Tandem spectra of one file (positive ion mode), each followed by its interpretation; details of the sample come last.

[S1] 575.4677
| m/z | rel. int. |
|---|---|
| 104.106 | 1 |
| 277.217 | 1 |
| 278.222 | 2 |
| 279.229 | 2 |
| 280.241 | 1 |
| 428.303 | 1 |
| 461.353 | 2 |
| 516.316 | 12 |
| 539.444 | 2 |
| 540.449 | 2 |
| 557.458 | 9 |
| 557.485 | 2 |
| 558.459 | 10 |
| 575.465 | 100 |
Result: Best ion formula, uncertain: C36H63O5+. RT = 3.4 min

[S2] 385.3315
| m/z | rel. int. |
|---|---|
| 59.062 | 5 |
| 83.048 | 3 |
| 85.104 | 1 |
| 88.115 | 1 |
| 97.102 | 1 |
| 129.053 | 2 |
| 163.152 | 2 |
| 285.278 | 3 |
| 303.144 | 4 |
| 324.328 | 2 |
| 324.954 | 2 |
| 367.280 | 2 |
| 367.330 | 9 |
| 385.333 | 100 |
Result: Ion formula C23H45O4+; adduct and structure open. This ion alone may not settle the call. RT = 3.5 min

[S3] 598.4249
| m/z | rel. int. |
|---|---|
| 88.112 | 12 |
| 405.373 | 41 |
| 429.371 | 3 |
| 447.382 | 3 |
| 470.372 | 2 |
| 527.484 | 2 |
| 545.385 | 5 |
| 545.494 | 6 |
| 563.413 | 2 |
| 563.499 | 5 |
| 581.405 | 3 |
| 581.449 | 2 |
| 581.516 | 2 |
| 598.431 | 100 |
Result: Formula candidates: C33H61NO6P+ 0.30. Fragments with one fitting formula: 88.112 C5H14N+. RT = 3.8 min

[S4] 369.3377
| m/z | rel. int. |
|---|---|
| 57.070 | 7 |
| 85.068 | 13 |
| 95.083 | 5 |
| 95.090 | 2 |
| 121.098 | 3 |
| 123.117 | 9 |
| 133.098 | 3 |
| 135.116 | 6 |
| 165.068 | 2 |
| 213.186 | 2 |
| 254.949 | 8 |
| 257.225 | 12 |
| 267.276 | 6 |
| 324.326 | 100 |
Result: Fragments with one fitting formula: 135.116 C10H15+, 123.117 C9H15+, 57.070 C4H9+. RT = 4.0 min

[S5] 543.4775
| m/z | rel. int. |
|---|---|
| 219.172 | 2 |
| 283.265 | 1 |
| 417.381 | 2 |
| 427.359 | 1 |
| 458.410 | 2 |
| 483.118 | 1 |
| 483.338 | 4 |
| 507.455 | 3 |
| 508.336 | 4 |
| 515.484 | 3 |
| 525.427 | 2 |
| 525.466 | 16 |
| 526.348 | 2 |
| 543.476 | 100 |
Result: Best ion formula, uncertain: C36H63O3+. RT = 4.1 min.
Fragment ions: 543.476: precursor; 525.466: C36H61O2+; 515.484: C35H63O2+; 507.455: C36H59O+; 458.410: C31H54O2+•; 427.359: C29H47O2+; 219.172: C15H23O+

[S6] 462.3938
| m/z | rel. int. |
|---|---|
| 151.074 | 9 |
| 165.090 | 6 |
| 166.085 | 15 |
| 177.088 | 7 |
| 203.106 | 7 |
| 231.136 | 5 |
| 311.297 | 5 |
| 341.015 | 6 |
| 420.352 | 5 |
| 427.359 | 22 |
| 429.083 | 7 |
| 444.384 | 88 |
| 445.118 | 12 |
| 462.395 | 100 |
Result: Formula candidates: C29H52NO3+ 0.95. The first would be C29H51NO3 as [M+H]+. Under C29H52NO3+: fragments: 444.384 C29H50NO2+, 231.136 C15H19O2+, 203.106 C13H15O2+, 166.085 C9H12NO2+, 165.090 C10H13O2+, 151.074 C9H11O2+. RT = 4.4 min

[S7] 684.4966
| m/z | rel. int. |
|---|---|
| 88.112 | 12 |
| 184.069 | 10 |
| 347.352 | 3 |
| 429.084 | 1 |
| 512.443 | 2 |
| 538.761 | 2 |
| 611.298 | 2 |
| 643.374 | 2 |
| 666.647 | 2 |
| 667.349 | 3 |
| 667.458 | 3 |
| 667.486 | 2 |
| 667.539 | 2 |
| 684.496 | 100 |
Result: Likely formula C38H70NO7P ([M+H]+, ion C38H71NO7P+). RT = 4.5 min

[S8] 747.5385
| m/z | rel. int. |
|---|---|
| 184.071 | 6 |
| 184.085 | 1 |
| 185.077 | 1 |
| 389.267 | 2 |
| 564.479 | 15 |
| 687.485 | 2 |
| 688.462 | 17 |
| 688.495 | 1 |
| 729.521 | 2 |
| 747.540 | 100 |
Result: Likely formula C41H77N2O6P ([M+Na]+, ion C41H77N2NaO6P+). Likely class: Sphingolipids. RT = 5.0 min.
Fragment ions: 747.540: precursor; 688.462: C38H68NNaO6P+; 687.485: C38H69N2NaO5P+; 564.479: C38H62NO2+

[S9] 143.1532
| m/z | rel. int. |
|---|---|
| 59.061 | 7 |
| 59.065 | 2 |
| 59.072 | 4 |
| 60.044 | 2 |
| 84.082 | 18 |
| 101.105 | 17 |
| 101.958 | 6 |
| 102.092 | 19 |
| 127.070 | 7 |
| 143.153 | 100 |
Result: Likely formula C8H18N2 ([M+H]+, ion C8H19N2+). RT = 5.1 min

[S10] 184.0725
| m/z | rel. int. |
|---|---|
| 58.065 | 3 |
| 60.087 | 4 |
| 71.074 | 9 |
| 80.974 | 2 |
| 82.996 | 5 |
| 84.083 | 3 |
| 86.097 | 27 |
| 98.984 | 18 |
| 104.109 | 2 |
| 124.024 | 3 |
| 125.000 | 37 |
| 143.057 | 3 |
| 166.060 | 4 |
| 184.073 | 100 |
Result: Best ion formula, uncertain: C5H15NO4P+. This scan alone may not settle the call. RT = 5.2 min.
Fragment ions: 184.073: precursor; 125.000: C2H6O4P+; 98.984: H4O4P+; 86.097: C5H12N+; 80.974: H2O3P+; 58.065: C3H8N+

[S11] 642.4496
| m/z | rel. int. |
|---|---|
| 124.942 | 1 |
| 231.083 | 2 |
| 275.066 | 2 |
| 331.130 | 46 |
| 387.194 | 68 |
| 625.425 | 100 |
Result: Formula candidates: C34H64N3O6S+ 0.51. The first would be C34H60N2O6S as [M+NH4]+. Under C34H64N3O6S+: peaks explained: 625.425 C34H61N2O6S+, 387.194 C18H31N2O5S+. RT = 5.3 min

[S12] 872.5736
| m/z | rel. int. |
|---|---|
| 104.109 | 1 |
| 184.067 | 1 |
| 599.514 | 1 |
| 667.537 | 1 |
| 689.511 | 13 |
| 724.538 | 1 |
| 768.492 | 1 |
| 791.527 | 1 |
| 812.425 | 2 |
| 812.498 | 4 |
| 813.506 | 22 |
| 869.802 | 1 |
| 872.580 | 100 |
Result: Probably PC 40:6;O, C48H84NO9P, as [M+Na]+. RT = 5.3 min.
Fragment ions: 872.580: precursor; 813.506: C45H75NaO9P+

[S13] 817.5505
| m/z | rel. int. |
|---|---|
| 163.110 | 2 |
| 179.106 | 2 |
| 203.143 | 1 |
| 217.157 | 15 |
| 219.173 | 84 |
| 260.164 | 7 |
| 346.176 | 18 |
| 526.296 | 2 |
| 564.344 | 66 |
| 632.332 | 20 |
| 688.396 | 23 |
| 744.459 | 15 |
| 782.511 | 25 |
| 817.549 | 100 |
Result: Likely formula C48H69N3O7 ([M+NH4]+, ion C48H73N4O7+). Likely class: Benzene and substituted derivatives. RT = 5.3 min.
Structure candidates for C48H69N3O7 [M+NH4]+, most likely first: CC(C)(C)c1cc(Cn2c(=O)n(Cc3cc(C(C)(C)C)c(O)c(C(C)(C)C)c3)c(=O)n(C(O)c3cc(C(C)(C)C)c(O)c(C(C)(C)C)c3)c2=O)cc(C(C)(C)C)c1O (in silico) 12%; CC(C)(C)c1cc(Cn2c(=O)n(Cc3cc(C(C)(C)C)c(O)c(C(C)(C)C)c3)c(=O)n(Cc3cc(C(C)(C)C)c(O)c(C(C)(C)CO)c3)c2=O)cc(C(C)(C)C)c1O (in silico) 4%; something else 84%
Fragment ions: 817.549: precursor; 782.511: C48H68N3O6+; 744.459: C44H62N3O7+; 688.396: C40H54N3O7+; 632.332: C36H46N3O7+; 564.344: C33H46N3O5+; 346.176: C18H24N3O4+; 260.164: C16H22NO2+; 219.173: C15H23O+; 217.157: C15H21O+

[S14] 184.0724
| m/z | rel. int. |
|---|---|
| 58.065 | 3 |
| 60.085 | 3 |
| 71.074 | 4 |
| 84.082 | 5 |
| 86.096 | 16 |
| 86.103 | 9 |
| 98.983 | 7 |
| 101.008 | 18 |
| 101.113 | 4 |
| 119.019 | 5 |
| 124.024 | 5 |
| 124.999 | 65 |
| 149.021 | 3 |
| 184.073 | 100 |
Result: Formula candidates: C5H15NO4P+ 0.47. Precursor loses C3H9N to 124.999, H3PO4 to 86.096. Fragments with one fitting formula: 86.096 C5H12N+. RT = 5.6 min

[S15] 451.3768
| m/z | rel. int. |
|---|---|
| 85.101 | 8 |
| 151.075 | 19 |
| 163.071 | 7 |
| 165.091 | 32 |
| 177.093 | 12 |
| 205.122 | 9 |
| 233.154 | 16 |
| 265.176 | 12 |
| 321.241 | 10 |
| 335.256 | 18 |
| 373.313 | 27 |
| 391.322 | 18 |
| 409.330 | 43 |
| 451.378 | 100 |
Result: Precursor loses C3H6 to 409.330. Fragments with one fitting formula: 85.101 C6H13+. RT = 5.6 min

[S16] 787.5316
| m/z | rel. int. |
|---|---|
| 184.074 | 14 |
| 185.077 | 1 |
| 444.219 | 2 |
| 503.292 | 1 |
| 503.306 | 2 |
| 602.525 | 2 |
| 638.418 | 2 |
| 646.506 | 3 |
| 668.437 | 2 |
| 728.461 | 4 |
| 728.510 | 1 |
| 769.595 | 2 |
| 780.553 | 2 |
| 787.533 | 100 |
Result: Best ion formula, uncertain: C42H77NO10P+. What was isolated is the M+1 isotope of that ion. RT = 5.6 min

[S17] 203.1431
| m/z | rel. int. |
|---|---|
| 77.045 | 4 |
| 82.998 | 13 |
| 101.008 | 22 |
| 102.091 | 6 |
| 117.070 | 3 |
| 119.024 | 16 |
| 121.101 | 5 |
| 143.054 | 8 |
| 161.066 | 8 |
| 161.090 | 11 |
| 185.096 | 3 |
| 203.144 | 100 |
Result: Fragments with one fitting formula: 121.101 C9H13+, 117.070 C9H9+. RT = 5.7 min

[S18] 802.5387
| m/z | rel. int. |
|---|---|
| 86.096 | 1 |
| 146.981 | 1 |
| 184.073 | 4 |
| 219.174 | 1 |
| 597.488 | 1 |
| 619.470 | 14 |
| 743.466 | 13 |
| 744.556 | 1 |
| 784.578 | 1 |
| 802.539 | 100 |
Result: Probably PC 36:5, C44H78NO8P, as [M+Na]+. RT = 6.1 min.
Fragment ions: 802.539: precursor; 219.174: C15H23O+; 146.981: C2H5NaO4P+

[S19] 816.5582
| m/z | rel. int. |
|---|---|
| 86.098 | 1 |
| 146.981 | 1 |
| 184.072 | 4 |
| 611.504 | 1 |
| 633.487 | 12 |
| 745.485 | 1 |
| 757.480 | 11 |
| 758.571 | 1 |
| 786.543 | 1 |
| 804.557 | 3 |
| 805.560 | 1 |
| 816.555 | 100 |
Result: Likely formula C45H80NO8P ([M+Na]+, ion C45H80NNaO8P+). Likely class: Glycerophospholipids. RT = 6.1 min.
Fragment ions: 816.555: precursor; 786.543: C44H78NNaO7P+; 757.480: C42H71NaO8P+; 146.981: C2H5NaO4P+

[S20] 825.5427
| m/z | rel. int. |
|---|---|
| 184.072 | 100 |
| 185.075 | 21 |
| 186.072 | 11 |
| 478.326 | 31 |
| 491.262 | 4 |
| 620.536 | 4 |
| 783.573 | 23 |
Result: Best ion formula, uncertain: C44H78N2O10P+. RT = 6.2 min.
Fragment ions: 478.326: C24H49NO6P+; 184.072: C5H15NO4P+

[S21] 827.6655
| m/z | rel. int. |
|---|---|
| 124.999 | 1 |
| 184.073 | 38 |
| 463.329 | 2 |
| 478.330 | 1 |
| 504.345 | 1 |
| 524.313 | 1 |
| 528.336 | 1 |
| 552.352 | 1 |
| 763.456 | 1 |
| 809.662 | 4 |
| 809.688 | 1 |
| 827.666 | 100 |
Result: Best ion formula, uncertain: C47H92N2O7P+. RT = 6.5 min.
Fragment ions: 827.666: precursor; 463.329: C23H48N2O5P+; 184.073: C5H15NO4P+

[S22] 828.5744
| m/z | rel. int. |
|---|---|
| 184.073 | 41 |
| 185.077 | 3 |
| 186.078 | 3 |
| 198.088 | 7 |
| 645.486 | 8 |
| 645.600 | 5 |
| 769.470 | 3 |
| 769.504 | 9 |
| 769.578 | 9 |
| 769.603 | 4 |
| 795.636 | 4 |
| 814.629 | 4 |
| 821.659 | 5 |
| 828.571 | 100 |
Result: Best ion formula, uncertain: C45H83NO10P+. RT = 7.5 min.
Fragment ions: 828.571: precursor; 769.504: C42H74O10P+; 198.088: C6H17NO4P+; 184.073: C5H15NO4P+

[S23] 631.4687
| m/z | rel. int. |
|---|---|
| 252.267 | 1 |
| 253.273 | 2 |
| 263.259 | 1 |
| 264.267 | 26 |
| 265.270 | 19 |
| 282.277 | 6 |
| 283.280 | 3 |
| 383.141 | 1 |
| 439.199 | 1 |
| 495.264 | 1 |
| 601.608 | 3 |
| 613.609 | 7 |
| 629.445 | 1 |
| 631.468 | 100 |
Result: Best ion formula, uncertain: C37H68KO5+. This ion alone may not settle the call. RT = 7.6 min

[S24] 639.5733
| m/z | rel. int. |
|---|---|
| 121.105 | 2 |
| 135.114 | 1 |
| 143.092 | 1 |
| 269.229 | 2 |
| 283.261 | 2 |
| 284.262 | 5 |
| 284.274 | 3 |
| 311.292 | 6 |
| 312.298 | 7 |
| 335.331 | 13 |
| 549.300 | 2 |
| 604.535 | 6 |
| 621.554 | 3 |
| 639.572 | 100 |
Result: Precursor loses H2O + NH3 to 604.535. Fragments with one fitting formula: 143.092 C5H11N4O+. RT = 7.9 min

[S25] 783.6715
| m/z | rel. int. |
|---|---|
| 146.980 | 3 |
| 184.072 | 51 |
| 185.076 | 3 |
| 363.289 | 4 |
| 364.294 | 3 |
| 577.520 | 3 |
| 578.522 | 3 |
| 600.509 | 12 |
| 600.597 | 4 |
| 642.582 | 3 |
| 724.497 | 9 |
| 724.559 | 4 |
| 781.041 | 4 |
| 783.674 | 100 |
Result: Tentatively the lipid SM 41:1;O2 (C46H93N2O6P, [M+H-H2O]+). RT = 8.1 min.
Fragment ions: 783.674: precursor; 600.509: C35H71NO4P+; 184.072: C5H15NO4P+

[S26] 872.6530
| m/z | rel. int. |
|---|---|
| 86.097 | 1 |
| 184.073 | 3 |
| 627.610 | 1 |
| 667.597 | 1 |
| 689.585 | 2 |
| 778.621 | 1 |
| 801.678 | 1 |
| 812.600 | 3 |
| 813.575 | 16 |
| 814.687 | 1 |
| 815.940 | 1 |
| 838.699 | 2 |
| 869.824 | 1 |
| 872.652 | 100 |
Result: Likely formula C50H92NO7P ([M+Na]+, ion C50H92NNaO7P+). Likely class: Glycerophospholipids. RT = 8.3 min.
Fragment ions: 872.652: precursor; 813.575: C47H83NaO7P+; 812.600: C48H86NaO6P+•; 627.610: C43H79O2+

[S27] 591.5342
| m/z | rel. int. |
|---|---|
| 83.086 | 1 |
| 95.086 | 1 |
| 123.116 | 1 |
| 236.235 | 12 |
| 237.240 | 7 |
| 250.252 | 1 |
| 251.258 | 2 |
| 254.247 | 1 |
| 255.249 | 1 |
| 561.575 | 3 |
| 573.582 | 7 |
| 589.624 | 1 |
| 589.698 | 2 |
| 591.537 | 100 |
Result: Fragments with one fitting formula: 123.116 C9H15+, 95.086 C7H11+, 83.086 C6H11+. RT = 8.3 min

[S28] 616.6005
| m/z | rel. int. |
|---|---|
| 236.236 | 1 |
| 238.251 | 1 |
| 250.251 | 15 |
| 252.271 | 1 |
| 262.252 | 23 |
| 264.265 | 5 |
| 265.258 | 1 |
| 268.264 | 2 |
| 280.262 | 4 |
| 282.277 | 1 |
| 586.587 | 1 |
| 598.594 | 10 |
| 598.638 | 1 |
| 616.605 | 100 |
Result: Tentatively the lipid Cer 41:2;O2 (C41H79NO3, [M+H-H2O]+). RT = 8.3 min.
Fragment ions: 616.605: precursor; 598.594: C41H76NO+; 586.587: C40H76NO+; 280.262: C18H34NO+; 268.264: C17H34NO+; 262.252: C18H32N+; 250.251: C17H32N+; 236.236: C16H30N+

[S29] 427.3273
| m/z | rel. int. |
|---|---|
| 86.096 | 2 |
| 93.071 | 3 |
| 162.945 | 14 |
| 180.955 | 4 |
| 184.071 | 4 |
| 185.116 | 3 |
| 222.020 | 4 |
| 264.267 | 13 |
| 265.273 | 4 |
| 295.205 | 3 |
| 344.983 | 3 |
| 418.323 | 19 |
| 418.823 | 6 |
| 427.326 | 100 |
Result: Fragments with one fitting formula: 86.096 C5H12N+. RT = 8.3 min

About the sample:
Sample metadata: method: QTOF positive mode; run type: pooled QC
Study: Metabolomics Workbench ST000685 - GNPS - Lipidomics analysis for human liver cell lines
Keywords: Metabolomics Workbench, ST000685, MS analysis
MassIVE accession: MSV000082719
